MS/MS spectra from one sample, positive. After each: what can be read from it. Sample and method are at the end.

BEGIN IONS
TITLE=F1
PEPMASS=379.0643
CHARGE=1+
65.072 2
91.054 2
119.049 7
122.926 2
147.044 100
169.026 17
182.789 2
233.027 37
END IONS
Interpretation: Tentatively Coumaroyl + C6H9O8, O=C(C=Cc1ccc(O)cc1)OC(C(=O)O)C(O)C(O)C(O)C(=O)O (C15H16O10, [M+Na]+). Estimated probability 0.67. Elutes at 148 s.
Candidates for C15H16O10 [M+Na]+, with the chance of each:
Coumaroyl + C6H9O8, O=C(C=Cc1ccc(O)cc1)OC(C(=O)O)C(O)C(O)C(O)C(=O)O (0.67)
none of these (0.33)
Assigned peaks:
233.027 = C6H10NaO8+
169.026 = C9H6NaO2+
147.044 = C9H7O2+
119.049 = C8H7O+

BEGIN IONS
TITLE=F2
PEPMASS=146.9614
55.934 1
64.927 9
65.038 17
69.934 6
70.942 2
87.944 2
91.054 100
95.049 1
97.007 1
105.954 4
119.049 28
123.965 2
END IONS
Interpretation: No annotation. Elutes at 138 s.

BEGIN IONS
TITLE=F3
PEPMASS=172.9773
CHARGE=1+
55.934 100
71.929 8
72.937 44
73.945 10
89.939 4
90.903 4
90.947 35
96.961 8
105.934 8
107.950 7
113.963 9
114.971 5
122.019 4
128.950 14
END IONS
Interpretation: Reads as inorganic or metal-containing ion. Estimated probability 0.80. Elutes at 148 s.

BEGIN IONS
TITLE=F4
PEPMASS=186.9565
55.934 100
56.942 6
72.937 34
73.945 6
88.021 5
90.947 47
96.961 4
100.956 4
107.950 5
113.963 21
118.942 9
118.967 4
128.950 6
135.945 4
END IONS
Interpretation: Reads as inorganic or metal-containing ion. Estimated probability 0.80. Elutes at 141 s.

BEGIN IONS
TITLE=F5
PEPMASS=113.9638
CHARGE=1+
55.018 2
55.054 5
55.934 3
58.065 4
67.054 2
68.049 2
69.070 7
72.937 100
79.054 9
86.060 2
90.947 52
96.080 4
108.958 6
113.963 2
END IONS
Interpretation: Likely iron adduct ion: FeC2H4NO+. Estimated probability 0.97. Elutes at 163 s.

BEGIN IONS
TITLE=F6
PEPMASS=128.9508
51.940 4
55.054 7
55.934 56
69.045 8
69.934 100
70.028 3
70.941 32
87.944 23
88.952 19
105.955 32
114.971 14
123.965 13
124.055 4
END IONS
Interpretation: Reads as inorganic or metal-containing ion. Estimated probability 0.80. Elutes at 136 s.

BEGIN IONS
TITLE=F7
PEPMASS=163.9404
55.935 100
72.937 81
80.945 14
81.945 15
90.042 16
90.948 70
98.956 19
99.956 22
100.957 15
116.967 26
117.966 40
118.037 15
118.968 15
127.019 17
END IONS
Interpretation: Reads as inorganic or metal-containing ion. Estimated probability 0.80. Elutes at 141 s.

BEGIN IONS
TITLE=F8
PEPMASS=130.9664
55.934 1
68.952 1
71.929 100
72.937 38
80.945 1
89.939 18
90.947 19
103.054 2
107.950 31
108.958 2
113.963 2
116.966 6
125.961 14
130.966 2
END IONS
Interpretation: Reads as inorganic or metal-containing ion. Estimated probability 0.80. Elutes at 154 s.

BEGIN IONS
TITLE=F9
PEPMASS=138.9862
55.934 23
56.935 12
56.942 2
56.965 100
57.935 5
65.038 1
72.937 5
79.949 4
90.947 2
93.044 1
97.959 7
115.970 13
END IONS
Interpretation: Reads as inorganic or metal-containing ion. Estimated probability 0.80. Elutes at 139 s.

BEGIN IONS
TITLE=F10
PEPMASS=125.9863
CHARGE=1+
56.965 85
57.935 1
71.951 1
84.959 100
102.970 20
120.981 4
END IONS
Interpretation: Likely calcium adduct ion: CaC3H4NO2+. Estimated probability 0.65. Elutes at 164 s.

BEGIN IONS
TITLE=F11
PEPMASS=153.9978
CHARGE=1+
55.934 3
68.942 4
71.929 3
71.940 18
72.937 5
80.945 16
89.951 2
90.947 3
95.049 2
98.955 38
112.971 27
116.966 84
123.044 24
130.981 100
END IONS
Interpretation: Reads as inorganic or metal-containing ion. Estimated probability 0.80. Elutes at 143 s.

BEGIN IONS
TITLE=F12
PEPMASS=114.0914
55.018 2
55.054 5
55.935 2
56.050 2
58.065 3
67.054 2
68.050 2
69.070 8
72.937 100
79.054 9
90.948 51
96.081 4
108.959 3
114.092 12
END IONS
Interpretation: Ion formula probably C6H12NO+. Much of the strong signal is not assigned to this ion. Elutes at 156 s.

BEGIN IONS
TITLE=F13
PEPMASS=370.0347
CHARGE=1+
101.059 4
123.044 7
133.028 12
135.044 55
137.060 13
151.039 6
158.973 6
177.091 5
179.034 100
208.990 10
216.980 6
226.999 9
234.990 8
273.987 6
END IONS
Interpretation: Likely iron adduct ion: FeC14H18O8+. This scan alone may not settle the call. Estimated probability 0.72. Elutes at 142 s.

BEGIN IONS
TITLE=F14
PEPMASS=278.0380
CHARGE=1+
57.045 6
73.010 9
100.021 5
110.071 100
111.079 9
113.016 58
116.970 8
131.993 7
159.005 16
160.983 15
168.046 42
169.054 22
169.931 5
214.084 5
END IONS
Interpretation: Ranked ion formulas (unconfirmed): C7H12N5O3S2+ 0.27. Low-mass fragments fit 110.071 C5H8N3+, 57.045 C2H5N2+. Commonly read as 110.071 (histidine immonium), though other structures fit. Elutes at 170 s.

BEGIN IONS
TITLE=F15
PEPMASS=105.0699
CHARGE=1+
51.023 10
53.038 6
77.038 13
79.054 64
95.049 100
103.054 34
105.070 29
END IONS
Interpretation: Composition C8H9+; not identified further. Elutes at 157 s.

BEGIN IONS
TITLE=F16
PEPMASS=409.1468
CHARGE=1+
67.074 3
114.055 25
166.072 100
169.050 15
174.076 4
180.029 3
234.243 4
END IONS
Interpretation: Low-mass fragments fit 114.055 C5H8NO2+. Elutes at 149 s.

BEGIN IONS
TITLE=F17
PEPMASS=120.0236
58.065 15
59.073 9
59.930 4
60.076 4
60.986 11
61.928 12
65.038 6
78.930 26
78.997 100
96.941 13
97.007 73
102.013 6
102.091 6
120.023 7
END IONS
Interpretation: No annotation. Elutes at 149 s.

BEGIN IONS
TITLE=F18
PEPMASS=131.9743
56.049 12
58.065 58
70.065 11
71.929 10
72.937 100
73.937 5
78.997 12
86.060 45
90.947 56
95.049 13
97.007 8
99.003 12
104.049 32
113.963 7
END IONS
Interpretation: Reads as inorganic or metal-containing ion. Estimated probability 0.80. Elutes at 167 s.

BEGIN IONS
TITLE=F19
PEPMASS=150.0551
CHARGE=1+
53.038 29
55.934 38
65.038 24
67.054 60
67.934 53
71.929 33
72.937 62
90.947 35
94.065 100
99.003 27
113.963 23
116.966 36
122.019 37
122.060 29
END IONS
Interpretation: Composition C8H8NO2+; not identified further. Much of the strong signal is not assigned to this ion. Elutes at 141 s.

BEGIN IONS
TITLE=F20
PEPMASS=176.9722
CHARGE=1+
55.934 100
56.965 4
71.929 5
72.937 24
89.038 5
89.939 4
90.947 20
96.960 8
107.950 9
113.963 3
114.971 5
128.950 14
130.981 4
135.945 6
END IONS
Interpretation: Reads as inorganic or metal-containing ion. Estimated probability 0.80. Elutes at 136 s.

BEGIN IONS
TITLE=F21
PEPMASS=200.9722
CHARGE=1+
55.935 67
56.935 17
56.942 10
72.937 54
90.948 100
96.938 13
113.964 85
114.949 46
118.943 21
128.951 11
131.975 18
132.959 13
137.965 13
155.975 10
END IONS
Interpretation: Reads as inorganic or metal-containing ion. Estimated probability 0.80. Elutes at 137 s.

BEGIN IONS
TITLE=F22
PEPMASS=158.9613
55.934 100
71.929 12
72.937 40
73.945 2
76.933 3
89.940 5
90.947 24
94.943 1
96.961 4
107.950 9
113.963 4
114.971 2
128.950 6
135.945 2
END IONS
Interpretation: Reads as inorganic or metal-containing ion. Estimated probability 0.80. Elutes at 150 s.

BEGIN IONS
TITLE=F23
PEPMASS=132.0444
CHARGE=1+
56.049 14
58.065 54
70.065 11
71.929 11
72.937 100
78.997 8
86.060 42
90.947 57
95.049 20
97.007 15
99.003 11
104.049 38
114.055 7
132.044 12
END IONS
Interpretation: Composition C8H6NO+; not identified further. This scan alone may not settle the call. Much of the strong signal is not assigned to this ion. Elutes at 166 s.

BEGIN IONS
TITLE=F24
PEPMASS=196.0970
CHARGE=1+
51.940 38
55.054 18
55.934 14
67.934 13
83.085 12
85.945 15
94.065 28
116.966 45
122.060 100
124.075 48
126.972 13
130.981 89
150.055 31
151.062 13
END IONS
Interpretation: Ion formula probably C10H14NO3+. Much of the strong signal is not assigned to this ion. Elutes at 162 s.

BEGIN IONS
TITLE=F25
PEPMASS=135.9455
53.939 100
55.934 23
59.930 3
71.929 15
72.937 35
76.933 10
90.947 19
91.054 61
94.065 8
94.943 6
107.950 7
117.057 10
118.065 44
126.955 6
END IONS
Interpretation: Reads as inorganic or metal-containing ion. Estimated probability 0.80. Elutes at 139 s.

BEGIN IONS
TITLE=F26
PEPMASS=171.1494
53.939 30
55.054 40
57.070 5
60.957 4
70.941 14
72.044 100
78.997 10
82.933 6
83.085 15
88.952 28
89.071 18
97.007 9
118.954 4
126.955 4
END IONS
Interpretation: Likely formula C9H18N2O ([M+H]+, ion C9H19N2O+). This scan alone may not settle the call. Estimated probability 0.84. Elutes at 137 s.
Candidates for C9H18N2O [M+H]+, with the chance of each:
3-Cyclohexyl-1,1-dimethylurea, CN(C)C(=O)NC1CCCCC1 (0.36)
N,N,4,4,6-pentamethyl-5,6-dihydro-1,3-oxazin-2-amine, CC1CC(C)(C)N=C(N(C)C)O1 (0.03)
none of these (0.61)
Assigned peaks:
89.071 = C3H9N2O+
83.085 = C6H11+
72.044 = C3H6NO+
57.070 = C4H9+
55.054 = C4H7+

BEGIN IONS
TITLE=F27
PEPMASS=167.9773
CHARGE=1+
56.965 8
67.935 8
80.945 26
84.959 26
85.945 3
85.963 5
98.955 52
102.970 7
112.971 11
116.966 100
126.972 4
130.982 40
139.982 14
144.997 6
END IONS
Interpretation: Reads as inorganic or metal-containing ion. Estimated probability 0.80. Elutes at 136 s.

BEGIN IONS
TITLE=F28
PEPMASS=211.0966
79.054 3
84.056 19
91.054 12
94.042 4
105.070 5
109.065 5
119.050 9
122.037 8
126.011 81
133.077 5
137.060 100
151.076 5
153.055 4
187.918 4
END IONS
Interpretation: Ion formula probably C11H15O4+. The call may need more than this one scan. Elutes at 170 s.

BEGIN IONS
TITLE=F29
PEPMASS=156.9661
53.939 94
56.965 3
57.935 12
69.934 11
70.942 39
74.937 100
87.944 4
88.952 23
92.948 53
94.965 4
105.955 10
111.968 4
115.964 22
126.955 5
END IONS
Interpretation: Reads as inorganic or metal-containing ion. Estimated probability 0.80. Elutes at 145 s.

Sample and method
Sample origin: Piper arboreum
Method: Orbitrap ID-X, LC-MS/MS
Project: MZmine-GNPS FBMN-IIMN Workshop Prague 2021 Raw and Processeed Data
